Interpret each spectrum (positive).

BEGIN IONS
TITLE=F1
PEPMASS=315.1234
300.0802 6
252.1004 6
163.0874 6
160.0749 6
150.0633 13
149.0596 100 C9H9O2+ (*CCOC(=O)c1ccccc1)
140.0719 7
136.0736 7
110.0704 8
105.0331 39 C7H5O+ benzoyl
END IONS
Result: Likely Diethylene glycol dibenzoate, O=C(OCCOCCOC(=O)c1ccccc1)c1ccccc1 (C18H18O5, [M+H]+). Retention time: 1.0 min.
Structure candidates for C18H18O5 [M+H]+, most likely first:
- Diethylene glycol dibenzoate, O=C(OCCOCCOC(=O)c1ccccc1)c1ccccc1 (0.81)
- none of these (0.19)

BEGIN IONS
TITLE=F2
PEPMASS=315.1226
251.0694 6 C16H11O3+ loss of C2H8O2
188.1122 5
175.1142 5
150.0640 13
149.0595 100 C9H9O2+ (*CCOC(=O)c1ccccc1)
136.0741 10
126.0904 5
110.0704 5
105.0333 52 C7H5O+ benzoyl
84.0815 5
END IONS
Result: Likely Diethylene glycol dibenzoate, O=C(OCCOCCOC(=O)c1ccccc1)c1ccccc1 (C18H18O5, [M+H]+). Retention time: 1.0 min.
Structure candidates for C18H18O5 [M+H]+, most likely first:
- Diethylene glycol dibenzoate, O=C(OCCOCCOC(=O)c1ccccc1)c1ccccc1 (0.82)
- none of these (0.18)

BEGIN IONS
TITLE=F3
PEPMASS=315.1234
180.1091 7
150.0593 7
149.0603 100 C9H9O2+
141.1020 7
116.0701 12
114.0653 7
106.0382 6
105.0331 41 C7H5O+
86.0952 9
84.0819 7
END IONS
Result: Likely Diethylene glycol dibenzoate, O=C(OCCOCCOC(=O)c1ccccc1)c1ccccc1 or a close isomer (C18H18O5, [M+H]+). Retention time: 0.7 min.
Structure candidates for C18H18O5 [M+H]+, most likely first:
- Diethylene glycol dibenzoate, O=C(OCCOCCOC(=O)c1ccccc1)c1ccccc1 (0.37)
- none of these (0.63)

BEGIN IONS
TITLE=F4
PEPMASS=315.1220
215.1392 8
150.0631 13
149.0588 100 C9H9O2+ (*CCOC(=O)c1ccccc1)
129.1053 3
116.0740 6
114.0651 4
105.0331 37 C7H5O+ benzoyl
END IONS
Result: Likely Diethylene glycol dibenzoate, O=C(OCCOCCOC(=O)c1ccccc1)c1ccccc1 (C18H18O5, [M+H]+). Retention time: 1.5 min.
Structure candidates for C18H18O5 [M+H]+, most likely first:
- Diethylene glycol dibenzoate, O=C(OCCOCCOC(=O)c1ccccc1)c1ccccc1 (0.84)
- none of these (0.16)

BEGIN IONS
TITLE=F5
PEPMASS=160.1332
160.1332 100 C8H18NO2+ (precursor)
156.9747 13
148.9598 7
101.0595 60 C5H9O2+ loss of C3H9N
98.9791 9
86.0957 18 C5H12N+ loss of C3H6O2
84.0797 12 C5H10N+ loss of C3H8O2
83.0485 36 C5H7O+ loss of C3H11NO
73.0643 8 C4H9O+ loss of C4H9NO
70.0658 9 C4H8N+ loss of C4H10O2
END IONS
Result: Ion formula C8H18NO2+; adduct and structure open. A better scan would help confirm this. Retention time: 0.3 min.

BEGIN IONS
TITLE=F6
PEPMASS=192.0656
147.0640 16
146.0596 100 C9H8NO+ loss of CH2O2
138.0666 78 C8H10O2+•
129.0523 5
128.0486 53 C9H6N+ loss of CH2O2 + H2O
123.0421 6
110.0707 11
91.0541 7 C7H7+ benzyl/tropylium
69.0450 5
END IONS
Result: Likely (2-oxo-2,3-dihydro-1H-indol-3-yl)acetic acid, O=C(O)CC1C(O)=Nc2ccccc21 (C10H9NO3, [M+H]+). Likely class: Indoles and derivatives. Retention time: 2.6 min.
Structure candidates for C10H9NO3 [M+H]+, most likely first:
- (2-oxo-2,3-dihydro-1H-indol-3-yl)acetic acid, O=C(O)CC1C(O)=Nc2ccccc21 (0.74)
- 3-hydroxy-3,4-dihydro-1H-1-benzazepine-2,5-dione, O=C1CC(O)C(=O)Nc2ccccc21 (0.05)
- none of these (0.21)

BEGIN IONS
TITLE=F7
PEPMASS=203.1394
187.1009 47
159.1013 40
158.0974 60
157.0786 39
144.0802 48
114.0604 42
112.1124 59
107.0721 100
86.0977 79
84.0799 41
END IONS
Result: Ion formula probably C9H19N2O3+. Retention time: 0.4 min.

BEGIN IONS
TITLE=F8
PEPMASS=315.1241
298.1177 6
156.0961 4
150.0631 13
149.0594 100 C9H9O2+ (*CCOC(=O)c1ccccc1)
135.0894 4
124.0730 4
110.0698 7
105.0334 28 C7H5O+ benzoyl
84.0816 9
84.0434 5
END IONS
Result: Likely Diethylene glycol dibenzoate, O=C(OCCOCCOC(=O)c1ccccc1)c1ccccc1 (C18H18O5, [M+H]+). A better scan would help confirm this. Retention time: 2.4 min.
Structure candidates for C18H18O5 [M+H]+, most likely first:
- Diethylene glycol dibenzoate, O=C(OCCOCCOC(=O)c1ccccc1)c1ccccc1 (0.74)
- none of these (0.26)

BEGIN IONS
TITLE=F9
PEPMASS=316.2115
316.2127 10 C16H30NO5+ (precursor)
159.1124 42
150.0635 17
149.0585 100 C9H9O2+
123.1160 13 C9H15+
110.0740 8
105.0331 62 C7H5O+
102.0903 45 C5H12NO+
86.0966 12 C5H12N+
84.0804 10 C5H10N+
END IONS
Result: Ion formula probably C16H30NO5+. The call may need more than this one scan. Retention time: 2.5 min.

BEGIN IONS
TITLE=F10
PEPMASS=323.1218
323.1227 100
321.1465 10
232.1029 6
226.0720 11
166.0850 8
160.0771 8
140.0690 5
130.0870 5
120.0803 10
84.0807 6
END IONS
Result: Ion formula probably C13H20N2NaO6+. This ion alone may not settle the call. Retention time: 0.6 min.

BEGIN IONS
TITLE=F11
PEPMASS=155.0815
137.0697 7
136.0762 10
110.0704 17
110.0349 11
109.0750 26 C6H9N2+ loss of CH2O2
109.0532 9
96.0658 10
95.0601 100 C5H7N2+ loss of C2H4O2
93.0466 7
83.0600 9 C4H7N2+ loss of C3H4O2
END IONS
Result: Likely formula C7H10N2O2 ([M+H]+, ion C7H11N2O2+). Retention time: 0.3 min.
Structure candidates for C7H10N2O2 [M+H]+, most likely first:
- 3-(3-methylimidazol-4-yl)propanoic acid, Cn1cncc1CCC(=O)O (0.15)
- none of these (0.85)

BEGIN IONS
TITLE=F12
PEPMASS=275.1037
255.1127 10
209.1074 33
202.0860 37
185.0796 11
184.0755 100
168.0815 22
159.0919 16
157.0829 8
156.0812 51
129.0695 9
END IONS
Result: Formula candidates: C14H15N2O4+, score 0.88. Top candidate: [M+H]+ of C14H14N2O4. Assuming C14H15N2O4+: main product ions: 202.0860 C12H12NO2+, 184.0755 C12H10NO+, 168.0815 C12H10N+, 159.0919 C10H11N2+, 156.0812 C11H10N+, 129.0695 C10H9+. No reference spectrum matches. Retention time: 2.8 min.

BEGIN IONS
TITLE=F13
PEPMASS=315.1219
270.1029 4
255.1059 4
173.1252 5
167.0326 4
166.0245 5
164.0713 6
150.0615 12
149.0595 100 C9H9O2+ (*CCOC(=O)c1ccccc1)
136.0756 8
105.0329 30 C7H5O+ benzoyl
END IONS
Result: Likely Diethylene glycol dibenzoate, O=C(OCCOCCOC(=O)c1ccccc1)c1ccccc1 (C18H18O5, [M+H]+). A better scan would help confirm this. Retention time: 1.1 min.
Structure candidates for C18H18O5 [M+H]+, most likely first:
- Diethylene glycol dibenzoate, O=C(OCCOCCOC(=O)c1ccccc1)c1ccccc1 (0.87)
- none of these (0.13)

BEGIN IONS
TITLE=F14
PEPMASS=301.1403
283.1285 43 C13H19N2O5+ loss of H2O
227.1040 21
158.0891 46
140.0707 50 C7H10NO2+
128.0705 100 C6H10NO2+
122.0593 10 C7H8NO+
116.0704 62 C5H10NO2+
112.0766 17
110.0608 11 C6H8NO+
98.0595 24 C5H8NO+
END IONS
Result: Likely formula C13H20N2O6 ([M+H]+, ion C13H21N2O6+). Retention time: 0.5 min.

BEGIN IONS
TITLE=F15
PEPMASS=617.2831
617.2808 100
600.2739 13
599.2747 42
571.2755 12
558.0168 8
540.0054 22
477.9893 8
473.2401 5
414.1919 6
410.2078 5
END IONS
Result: Mass differences fit CH2O2 to 571.2755. No formula scored well. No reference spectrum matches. Retention time: 3.2 min.

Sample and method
Sample origin: Homo sapiens
Mass spectrometer: maXis
Preparation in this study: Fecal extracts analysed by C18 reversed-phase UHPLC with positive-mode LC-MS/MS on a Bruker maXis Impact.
Sample metadata: treatment: ketone supplementation with ketogenic diet; method: C18 RP-UHPLC, positive mode, Bruker maXis Impact; time: post supplementation; material: feces
Project: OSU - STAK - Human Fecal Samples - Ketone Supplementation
Keywords: fecal, ketone, human
